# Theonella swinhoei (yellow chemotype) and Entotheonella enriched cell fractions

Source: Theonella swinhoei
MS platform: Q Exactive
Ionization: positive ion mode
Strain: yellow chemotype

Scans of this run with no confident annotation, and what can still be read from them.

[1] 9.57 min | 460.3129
• 59.0500 ... 94 (C3H7O+)
• 73.0291 ... 13 (C3H5O2+)
• 74.0973 ... 13
• 87.0448 ... 11 (C4H7O2+)
• 89.0604 ... 58 (C4H9O2+)
• 103.0759 ... 100 (C5H11O2+)
• 104.0793 ... 6
• 113.0603 ... 7 (C6H9O2+)
• 133.0861 ... 20
• 147.1017 ... 12 (C7H15O3+)
Call: [M+NH4]+ of C20H42O10; a weak lead is COCCOCCOCCOCCOCCOCCOCCOCCOCCOC or something close to it. Class: Organooxygen compounds.
Chance of each structure for C20H42O10 [M+NH4]+: COCCOCCOCCOCCOCCOCCOCCOCCOCCOC (0.39) | COCCOCCOCCOCCCOCCOCCOCCOCCOCCO (in silico) (0.03) | other (0.58)

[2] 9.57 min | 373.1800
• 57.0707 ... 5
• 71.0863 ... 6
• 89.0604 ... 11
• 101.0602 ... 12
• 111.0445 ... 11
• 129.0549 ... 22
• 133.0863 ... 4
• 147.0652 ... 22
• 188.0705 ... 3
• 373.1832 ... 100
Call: Fragments with one fitting formula: 111.0445 C6H7O2+, 101.0602 C5H9O2+, 89.0604 C4H9O2+, 71.0863 C5H11+, 57.0707 C4H9+. Possible markers: 89.0604 (polyethylene glycol unit). Tentative formulas, best first: C17H29N2O5S+, score 0.13. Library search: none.

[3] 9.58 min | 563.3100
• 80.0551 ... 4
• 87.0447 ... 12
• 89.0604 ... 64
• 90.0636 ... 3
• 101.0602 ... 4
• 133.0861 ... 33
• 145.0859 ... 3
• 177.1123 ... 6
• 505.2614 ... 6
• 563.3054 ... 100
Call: Fragments with one fitting formula: 101.0602 C5H9O2+, 89.0604 C4H9O2+, 87.0447 C4H7O2+. Possible markers: 89.0604 (polyethylene glycol unit). No confident formula. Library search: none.

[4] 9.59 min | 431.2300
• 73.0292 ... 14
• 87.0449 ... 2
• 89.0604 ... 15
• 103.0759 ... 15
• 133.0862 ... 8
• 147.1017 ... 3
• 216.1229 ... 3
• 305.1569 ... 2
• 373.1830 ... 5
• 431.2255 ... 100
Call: Fragments with one fitting formula: 103.0759 C5H11O2+, 89.0604 C4H9O2+, 87.0449 C4H7O2+, 73.0292 C3H5O2+. Possible markers: 89.0604 (polyethylene glycol unit). Tentative formulas, best first: C22H31N4O5+, score 0.08. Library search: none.

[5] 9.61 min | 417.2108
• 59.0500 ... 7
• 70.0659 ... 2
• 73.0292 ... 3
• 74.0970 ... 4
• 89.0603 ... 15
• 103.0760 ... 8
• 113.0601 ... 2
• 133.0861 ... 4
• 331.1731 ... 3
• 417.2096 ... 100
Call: Fragments with one fitting formula: 103.0760 C5H11O2+, 89.0603 C4H9O2+, 74.0970 C4H12N+, 73.0292 C3H5O2+, 70.0659 C4H8N+, 59.0500 C3H7O+. Possible markers: 89.0603 (polyethylene glycol unit). No confident formula. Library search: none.

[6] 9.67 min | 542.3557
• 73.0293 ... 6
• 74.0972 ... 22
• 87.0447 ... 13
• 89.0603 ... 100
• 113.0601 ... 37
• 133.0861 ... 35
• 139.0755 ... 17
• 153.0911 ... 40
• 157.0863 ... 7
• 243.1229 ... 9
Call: Fragments with one fitting formula: 89.0603 C4H9O2+, 87.0447 C4H7O2+, 74.0972 C4H12N+, 73.0293 C3H5O2+. Possible markers: 89.0603 (polyethylene glycol unit). Tentative formulas, best first: C25H52NO11+, score 0.12. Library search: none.

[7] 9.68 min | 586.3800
• 87.0447 ... 18 (C4H7O2+)
• 89.0603 ... 100 (C4H9O2+)
• 113.0601 ... 27 (C6H9O2+)
• 133.0861 ... 59
• 139.0755 ... 42 (C8H11O2+)
• 153.0910 ... 42 (C9H13O2+)
• 177.1126 ... 7 (C8H17O4+)
• 199.0967 ... 18 (C10H15O4+)
• 241.1069 ... 19 (C12H17O5+)
• 243.1228 ... 37 (C12H19O5+)
Call: Ion formula probably C27H56NO12+. This spectrum alone may not be enough to confirm it.

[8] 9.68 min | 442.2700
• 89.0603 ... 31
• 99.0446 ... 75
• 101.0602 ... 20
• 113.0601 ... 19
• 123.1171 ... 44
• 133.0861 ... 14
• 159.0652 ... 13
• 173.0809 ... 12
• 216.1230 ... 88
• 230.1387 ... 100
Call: Fragments with one fitting formula: 123.1171 C9H15+, 101.0602 C5H9O2+, 99.0446 C5H7O2+, 89.0603 C4H9O2+. Possible markers: 89.0603 (polyethylene glycol unit). No confident formula. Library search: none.

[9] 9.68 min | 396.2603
• 69.0343 ... 5 (C4H5O+)
• 74.0972 ... 6
• 89.0604 ... 19 (C4H9O2+)
• 99.0446 ... 28 (C5H7O2+)
• 103.0396 ... 2
• 113.0601 ... 100 (C6H9O2+)
• 114.0634 ... 7
• 133.0863 ... 5
• 181.0858 ... 5 (C10H13O3+)
Call: Ion C18H38NO8+, likely [M+NH4]+ of C18H34O8; structure open.
Chance of each structure for C18H34O8 [M+NH4]+: C=C(C)C(=O)OCCOCCOCCOCCOCCOCCOCC (0.44) | other (0.56)

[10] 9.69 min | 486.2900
• 73.0292 ... 6 (C3H5O2+)
• 74.0972 ... 13
• 87.0447 ... 5 (C4H7O2+)
• 89.0604 ... 42 (C4H9O2+)
• 99.0446 ... 100 (C5H7O2+)
• 100.0478 ... 6
• 101.0602 ... 15 (C5H9O2+)
• 103.0758 ... 7 (C5H11O2+)
• 113.0602 ... 20 (C6H9O2+)
• 133.0861 ... 22
Call: [M+NH4]+ of C21H40O11; best candidate, uncertain: C=CC(=O)OCCOCCOCCOCCOCCOCCOCCOCCOCCO.
Chance of each structure for C21H40O11 [M+NH4]+: C=CC(=O)OCCOCCOCCOCCOCCOCCOCCOCCOCCO (0.63) | COC=C(C)C(=O)OCCOCCOCCOCCOCCOCCOCCOCCO (0.06) | other (0.31)

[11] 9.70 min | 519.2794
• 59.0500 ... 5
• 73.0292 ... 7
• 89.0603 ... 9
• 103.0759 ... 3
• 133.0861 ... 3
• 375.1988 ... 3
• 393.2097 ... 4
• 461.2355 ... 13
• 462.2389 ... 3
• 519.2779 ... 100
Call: Fragments with one fitting formula: 103.0759 C5H11O2+, 89.0603 C4H9O2+, 73.0292 C3H5O2+, 59.0500 C3H7O+. Possible markers: 89.0603 (polyethylene glycol unit). Tentative formulas, best first: C23H44NaO11+, score 0.25. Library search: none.

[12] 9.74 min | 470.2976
• 74.0972 ... 23
• 87.0448 ... 7 (C4H7O2+)
• 89.0604 ... 100 (C4H9O2+)
• 90.0637 ... 4
• 99.0446 ... 9 (C5H7O2+)
• 107.0707 ... 4
• 109.0653 ... 5 (C7H9O+)
• 133.0862 ... 45
• 153.0911 ... 55 (C9H13O2+)
• 154.0944 ... 6
Call: Ion formula probably C21H44NO10+.

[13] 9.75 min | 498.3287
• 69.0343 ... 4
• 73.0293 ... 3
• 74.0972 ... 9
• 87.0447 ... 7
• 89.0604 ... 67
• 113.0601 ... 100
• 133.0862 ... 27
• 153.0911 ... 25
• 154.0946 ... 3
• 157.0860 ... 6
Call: Fragments with one fitting formula: 113.0601 C6H9O2+, 89.0604 C4H9O2+, 87.0447 C4H7O2+, 74.0972 C4H12N+. Possible markers: 89.0604 (polyethylene glycol unit). No confident formula. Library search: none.

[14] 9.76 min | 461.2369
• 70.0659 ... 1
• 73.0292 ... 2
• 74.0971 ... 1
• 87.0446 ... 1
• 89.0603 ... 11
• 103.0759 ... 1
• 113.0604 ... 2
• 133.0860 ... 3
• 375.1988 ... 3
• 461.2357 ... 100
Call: Fragments with one fitting formula: 113.0604 C6H9O2+, 103.0759 C5H11O2+, 89.0603 C4H9O2+, 87.0446 C4H7O2+, 74.0971 C4H12N+, 73.0292 C3H5O2+, 70.0659 C4H8N+. Possible markers: 89.0603 (polyethylene glycol unit). No confident formula. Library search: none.

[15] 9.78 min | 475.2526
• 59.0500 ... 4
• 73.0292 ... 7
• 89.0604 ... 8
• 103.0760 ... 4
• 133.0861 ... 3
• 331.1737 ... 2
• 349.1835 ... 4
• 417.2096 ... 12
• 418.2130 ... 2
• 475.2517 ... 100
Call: Fragments with one fitting formula: 103.0760 C5H11O2+, 89.0604 C4H9O2+, 73.0292 C3H5O2+, 59.0500 C3H7O+. Possible markers: 89.0604 (polyethylene glycol unit). No confident formula. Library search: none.
